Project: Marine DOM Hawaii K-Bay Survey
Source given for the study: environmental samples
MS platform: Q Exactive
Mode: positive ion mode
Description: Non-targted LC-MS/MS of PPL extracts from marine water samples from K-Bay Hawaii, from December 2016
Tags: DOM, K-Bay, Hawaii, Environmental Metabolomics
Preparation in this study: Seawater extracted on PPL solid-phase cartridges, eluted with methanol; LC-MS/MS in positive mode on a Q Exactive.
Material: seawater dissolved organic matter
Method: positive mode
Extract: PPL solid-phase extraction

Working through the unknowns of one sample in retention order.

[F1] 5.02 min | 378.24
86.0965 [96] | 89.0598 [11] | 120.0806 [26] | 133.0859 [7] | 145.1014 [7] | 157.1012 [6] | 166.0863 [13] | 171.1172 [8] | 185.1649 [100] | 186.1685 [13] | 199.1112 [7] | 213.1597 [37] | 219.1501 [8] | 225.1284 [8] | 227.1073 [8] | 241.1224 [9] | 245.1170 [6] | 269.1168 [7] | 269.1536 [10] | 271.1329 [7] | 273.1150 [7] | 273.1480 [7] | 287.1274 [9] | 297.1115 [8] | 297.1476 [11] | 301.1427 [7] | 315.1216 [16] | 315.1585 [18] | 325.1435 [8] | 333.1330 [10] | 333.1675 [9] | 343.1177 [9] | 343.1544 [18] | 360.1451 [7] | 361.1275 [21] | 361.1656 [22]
By mass alone: 171.1172 C13H15+, 157.1012 C12H13+, 145.1014 C11H13+, 133.0859 C6H13O3+, 120.0806 C8H10N+, 89.0598 C4H9O2+, 86.0965 C5H12N+. Commonly read as 120.0806 (phenylalanine immonium), 86.0965 (leucine or isoleucine immonium), though other structures fit.

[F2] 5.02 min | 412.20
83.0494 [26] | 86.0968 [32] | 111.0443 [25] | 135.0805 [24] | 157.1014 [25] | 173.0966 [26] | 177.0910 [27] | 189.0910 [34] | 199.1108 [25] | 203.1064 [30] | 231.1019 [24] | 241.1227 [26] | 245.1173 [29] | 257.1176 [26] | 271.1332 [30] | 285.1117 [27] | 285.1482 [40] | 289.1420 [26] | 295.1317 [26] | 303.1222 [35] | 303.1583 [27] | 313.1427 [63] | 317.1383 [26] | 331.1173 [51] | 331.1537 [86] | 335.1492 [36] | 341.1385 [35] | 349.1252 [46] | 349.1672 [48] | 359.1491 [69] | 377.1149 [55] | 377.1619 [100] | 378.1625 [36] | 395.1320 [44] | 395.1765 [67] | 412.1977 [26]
By mass alone: 157.1014 C12H13+, 135.0805 C9H11O+, 111.0443 C6H7O2+, 86.0968 C5H12N+, 83.0494 C5H7O+. Commonly read as 86.0968 (leucine or isoleucine immonium), though other structures fit.

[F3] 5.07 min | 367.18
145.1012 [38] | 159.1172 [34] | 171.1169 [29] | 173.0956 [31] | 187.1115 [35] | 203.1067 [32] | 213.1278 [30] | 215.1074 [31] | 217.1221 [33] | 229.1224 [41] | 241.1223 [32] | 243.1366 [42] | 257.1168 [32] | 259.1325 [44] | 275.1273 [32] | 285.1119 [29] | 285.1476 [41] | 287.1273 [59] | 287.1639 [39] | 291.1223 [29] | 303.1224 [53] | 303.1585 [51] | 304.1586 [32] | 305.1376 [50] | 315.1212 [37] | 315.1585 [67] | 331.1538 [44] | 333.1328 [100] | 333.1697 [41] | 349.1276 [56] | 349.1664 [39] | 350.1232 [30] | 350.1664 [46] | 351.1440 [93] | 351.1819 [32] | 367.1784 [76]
Likely metal adduct ion. Estimated probability 0.53.

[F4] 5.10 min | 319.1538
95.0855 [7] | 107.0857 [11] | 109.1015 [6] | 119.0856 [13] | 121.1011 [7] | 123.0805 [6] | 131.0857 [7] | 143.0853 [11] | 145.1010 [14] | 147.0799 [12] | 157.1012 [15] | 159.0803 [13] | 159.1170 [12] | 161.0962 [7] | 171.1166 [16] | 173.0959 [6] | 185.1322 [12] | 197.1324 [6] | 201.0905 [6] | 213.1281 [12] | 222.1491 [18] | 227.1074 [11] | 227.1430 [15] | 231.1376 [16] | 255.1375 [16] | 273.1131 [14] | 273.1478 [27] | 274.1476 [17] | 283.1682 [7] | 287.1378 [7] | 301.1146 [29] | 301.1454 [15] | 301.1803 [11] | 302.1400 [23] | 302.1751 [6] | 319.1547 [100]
By mass alone: 171.1166 C13H15+, 159.1170 C12H15+, 157.1012 C12H13+, 145.1010 C11H13+, 143.0853 C11H11+, 131.0857 C10H11+, 123.0805 C8H11O+, 121.1011 C9H13+, 119.0856 C9H11+, 109.1015 C8H13+, 107.0857 C8H11+, 95.0855 C7H11+.

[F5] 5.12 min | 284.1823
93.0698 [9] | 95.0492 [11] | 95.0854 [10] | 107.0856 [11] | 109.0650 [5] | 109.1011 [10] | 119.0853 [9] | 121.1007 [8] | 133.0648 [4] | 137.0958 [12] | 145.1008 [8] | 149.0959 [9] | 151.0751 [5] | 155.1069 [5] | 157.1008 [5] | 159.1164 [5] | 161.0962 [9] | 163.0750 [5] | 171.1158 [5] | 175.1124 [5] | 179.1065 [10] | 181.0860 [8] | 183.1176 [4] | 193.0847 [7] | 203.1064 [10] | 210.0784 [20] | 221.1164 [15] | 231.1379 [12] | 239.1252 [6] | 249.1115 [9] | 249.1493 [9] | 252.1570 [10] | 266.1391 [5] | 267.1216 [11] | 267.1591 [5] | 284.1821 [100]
Not annotated.

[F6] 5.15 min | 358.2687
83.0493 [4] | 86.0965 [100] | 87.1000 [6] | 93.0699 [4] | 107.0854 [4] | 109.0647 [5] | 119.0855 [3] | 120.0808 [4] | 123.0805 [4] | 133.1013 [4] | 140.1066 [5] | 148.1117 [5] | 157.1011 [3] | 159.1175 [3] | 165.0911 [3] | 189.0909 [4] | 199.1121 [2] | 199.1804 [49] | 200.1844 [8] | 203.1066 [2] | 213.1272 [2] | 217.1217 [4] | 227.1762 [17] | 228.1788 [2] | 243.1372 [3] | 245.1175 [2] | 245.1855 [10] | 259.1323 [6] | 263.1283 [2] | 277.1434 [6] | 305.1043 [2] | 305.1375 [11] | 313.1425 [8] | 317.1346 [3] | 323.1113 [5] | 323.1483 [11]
By mass alone: 86.0965 C5H12N+. Commonly read as 86.0965 (leucine or isoleucine immonium), though other structures fit.

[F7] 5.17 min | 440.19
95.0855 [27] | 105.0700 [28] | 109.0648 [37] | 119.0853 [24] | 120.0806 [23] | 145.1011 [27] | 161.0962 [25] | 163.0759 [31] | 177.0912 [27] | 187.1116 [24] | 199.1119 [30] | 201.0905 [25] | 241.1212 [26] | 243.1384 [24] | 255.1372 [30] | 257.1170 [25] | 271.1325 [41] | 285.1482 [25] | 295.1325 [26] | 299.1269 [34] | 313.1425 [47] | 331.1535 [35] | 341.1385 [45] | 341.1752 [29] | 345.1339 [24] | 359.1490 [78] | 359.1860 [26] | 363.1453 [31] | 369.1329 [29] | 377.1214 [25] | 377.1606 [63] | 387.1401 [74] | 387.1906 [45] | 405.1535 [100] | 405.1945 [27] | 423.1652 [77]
By mass alone: 145.1011 C11H13+, 120.0806 C8H10N+, 119.0853 C9H11+, 109.0648 C7H9O+, 105.0700 C8H9+, 95.0855 C7H11+. Commonly read as 120.0806 (phenylalanine immonium), though other structures fit.

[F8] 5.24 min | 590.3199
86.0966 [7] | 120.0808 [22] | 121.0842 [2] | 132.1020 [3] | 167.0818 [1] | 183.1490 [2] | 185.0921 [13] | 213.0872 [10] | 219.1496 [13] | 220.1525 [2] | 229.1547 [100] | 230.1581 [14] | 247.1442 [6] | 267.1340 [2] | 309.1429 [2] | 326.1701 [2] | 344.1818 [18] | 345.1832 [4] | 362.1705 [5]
By mass alone: 120.0808 C8H10N+, 86.0966 C5H12N+. Commonly read as 120.0808 (phenylalanine immonium), though other structures fit.

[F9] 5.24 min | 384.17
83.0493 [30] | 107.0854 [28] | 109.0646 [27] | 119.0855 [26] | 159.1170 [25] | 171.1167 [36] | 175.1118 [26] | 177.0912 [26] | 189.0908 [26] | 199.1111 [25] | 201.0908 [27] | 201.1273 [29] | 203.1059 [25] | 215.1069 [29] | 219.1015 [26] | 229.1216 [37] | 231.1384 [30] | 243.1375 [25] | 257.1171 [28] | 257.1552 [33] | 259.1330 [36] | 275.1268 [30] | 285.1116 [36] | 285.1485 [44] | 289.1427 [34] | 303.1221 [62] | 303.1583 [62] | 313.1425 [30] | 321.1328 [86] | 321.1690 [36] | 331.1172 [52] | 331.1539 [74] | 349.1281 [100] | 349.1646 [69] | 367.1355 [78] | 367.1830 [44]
Probably not a sample metabolite as such: calcium adduct ion, CaC18H29N2O3Na+. Estimated probability 0.63.

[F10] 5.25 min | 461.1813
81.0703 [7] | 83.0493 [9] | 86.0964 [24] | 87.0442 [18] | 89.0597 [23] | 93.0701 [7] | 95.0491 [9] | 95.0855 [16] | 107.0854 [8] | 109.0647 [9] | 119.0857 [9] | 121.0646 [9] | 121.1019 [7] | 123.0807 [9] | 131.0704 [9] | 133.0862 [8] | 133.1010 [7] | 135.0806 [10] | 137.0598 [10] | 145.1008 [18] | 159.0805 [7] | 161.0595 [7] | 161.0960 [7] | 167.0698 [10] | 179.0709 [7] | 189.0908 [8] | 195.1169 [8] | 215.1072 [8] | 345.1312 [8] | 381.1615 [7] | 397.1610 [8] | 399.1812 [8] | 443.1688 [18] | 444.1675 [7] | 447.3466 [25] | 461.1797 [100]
By mass alone: 145.1008 C11H13+, 135.0806 C9H11O+, 133.1010 C10H13+, 133.0862 C6H13O3+, 131.0704 C6H11O3+, 123.0807 C8H11O+, 121.1019 C9H13+, 119.0857 C9H11+, 109.0647 C7H9O+, 107.0854 C8H11+, 95.0855 C7H11+, 95.0491 C6H7O+, 93.0701 C7H9+, 89.0597 C4H9O2+, 87.0442 C4H7O2+, 86.0964 C5H12N+, 83.0493 C5H7O+, 81.0703 C6H9+. Commonly read as 133.0862 (polyethylene glycol unit), 89.0597 (polyethylene glycol unit), 86.0964 (leucine or isoleucine immonium), though other structures fit.

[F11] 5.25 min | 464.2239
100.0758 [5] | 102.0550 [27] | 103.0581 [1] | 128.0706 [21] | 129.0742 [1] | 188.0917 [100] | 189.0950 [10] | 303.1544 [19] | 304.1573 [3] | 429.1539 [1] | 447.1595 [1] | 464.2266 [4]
By mass alone: 128.0706 C6H10NO2+, 102.0550 C4H8NO2+.

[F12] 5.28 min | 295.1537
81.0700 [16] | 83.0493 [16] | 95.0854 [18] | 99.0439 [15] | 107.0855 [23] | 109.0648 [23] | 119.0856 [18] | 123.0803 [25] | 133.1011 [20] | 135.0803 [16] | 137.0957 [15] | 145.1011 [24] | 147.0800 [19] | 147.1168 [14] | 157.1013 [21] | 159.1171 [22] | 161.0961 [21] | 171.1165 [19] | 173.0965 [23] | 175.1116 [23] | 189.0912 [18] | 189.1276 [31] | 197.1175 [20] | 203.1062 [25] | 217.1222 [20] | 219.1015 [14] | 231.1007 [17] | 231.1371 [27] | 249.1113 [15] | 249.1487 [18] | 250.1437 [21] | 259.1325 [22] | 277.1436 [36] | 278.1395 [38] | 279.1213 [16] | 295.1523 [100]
By mass alone: 171.1165 C13H15+, 159.1171 C12H15+, 157.1013 C12H13+, 147.1168 C11H15+, 145.1011 C11H13+, 135.0803 C9H11O+, 133.1011 C10H13+, 123.0803 C8H11O+, 119.0856 C9H11+, 109.0648 C7H9O+, 107.0855 C8H11+, 99.0439 C5H7O2+, 95.0854 C7H11+, 83.0493 C5H7O+, 81.0700 C6H9+.

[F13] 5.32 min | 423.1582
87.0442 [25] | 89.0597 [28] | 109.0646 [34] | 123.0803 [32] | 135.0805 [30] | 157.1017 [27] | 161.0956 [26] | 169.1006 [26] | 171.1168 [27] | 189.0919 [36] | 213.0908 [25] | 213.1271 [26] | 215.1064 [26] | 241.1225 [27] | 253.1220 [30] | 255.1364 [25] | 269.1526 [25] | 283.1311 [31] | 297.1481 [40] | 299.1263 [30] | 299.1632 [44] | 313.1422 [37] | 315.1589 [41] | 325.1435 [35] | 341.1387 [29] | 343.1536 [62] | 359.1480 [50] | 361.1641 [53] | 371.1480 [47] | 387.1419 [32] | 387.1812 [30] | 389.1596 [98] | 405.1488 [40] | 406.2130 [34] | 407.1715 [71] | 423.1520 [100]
By mass alone: 171.1168 C13H15+, 169.1006 C13H13+, 157.1017 C12H13+, 135.0805 C9H11O+, 123.0803 C8H11O+, 109.0646 C7H9O+, 89.0597 C4H9O2+, 87.0442 C4H7O2+. Commonly read as 89.0597 (polyethylene glycol unit), though other structures fit.

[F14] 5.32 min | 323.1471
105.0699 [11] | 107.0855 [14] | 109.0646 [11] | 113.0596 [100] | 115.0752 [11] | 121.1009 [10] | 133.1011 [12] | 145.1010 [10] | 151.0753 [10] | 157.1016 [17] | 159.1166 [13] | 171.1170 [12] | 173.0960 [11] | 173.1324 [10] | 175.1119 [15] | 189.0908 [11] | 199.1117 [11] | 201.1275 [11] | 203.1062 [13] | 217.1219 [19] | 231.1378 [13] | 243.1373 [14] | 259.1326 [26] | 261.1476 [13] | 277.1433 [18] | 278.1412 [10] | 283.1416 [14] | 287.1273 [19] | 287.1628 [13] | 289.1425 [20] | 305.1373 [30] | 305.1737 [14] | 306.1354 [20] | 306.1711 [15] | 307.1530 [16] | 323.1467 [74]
By mass alone: 173.1324 C13H17+, 171.1170 C13H15+, 159.1166 C12H15+, 157.1016 C12H13+, 145.1010 C11H13+, 133.1011 C10H13+, 121.1009 C9H13+, 115.0752 C6H11O2+, 113.0596 C6H9O2+, 109.0646 C7H9O+, 107.0855 C8H11+, 105.0699 C8H9+.

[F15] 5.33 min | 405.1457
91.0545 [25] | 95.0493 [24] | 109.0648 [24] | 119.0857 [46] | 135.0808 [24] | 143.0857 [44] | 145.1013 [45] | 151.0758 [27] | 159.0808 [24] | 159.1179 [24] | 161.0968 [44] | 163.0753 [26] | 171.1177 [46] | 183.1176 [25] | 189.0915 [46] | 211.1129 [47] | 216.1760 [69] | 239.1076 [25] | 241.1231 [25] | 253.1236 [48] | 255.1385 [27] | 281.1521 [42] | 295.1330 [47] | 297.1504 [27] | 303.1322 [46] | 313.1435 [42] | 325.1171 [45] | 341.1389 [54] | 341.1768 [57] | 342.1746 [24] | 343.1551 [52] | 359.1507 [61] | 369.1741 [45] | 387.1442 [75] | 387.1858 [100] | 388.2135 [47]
By mass alone: 151.0758 C9H11O2+, 145.1013 C11H13+, 143.0857 C11H11+, 135.0808 C9H11O+, 119.0857 C9H11+, 109.0648 C7H9O+, 95.0493 C6H7O+, 91.0545 C7H7+. Commonly read as 91.0545 (benzyl or tropylium), though other structures fit.

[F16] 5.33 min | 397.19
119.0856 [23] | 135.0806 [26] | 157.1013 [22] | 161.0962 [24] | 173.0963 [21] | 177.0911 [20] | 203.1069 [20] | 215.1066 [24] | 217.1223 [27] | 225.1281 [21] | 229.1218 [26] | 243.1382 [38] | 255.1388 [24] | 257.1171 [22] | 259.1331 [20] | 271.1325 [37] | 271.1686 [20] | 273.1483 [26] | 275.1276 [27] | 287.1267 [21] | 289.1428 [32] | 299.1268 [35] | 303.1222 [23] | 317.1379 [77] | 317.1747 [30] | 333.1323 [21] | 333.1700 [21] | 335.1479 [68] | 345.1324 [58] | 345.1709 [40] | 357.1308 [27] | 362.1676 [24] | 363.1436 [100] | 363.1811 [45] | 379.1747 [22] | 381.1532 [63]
By mass alone: 157.1013 C12H13+, 135.0806 C9H11O+, 119.0856 C9H11+.
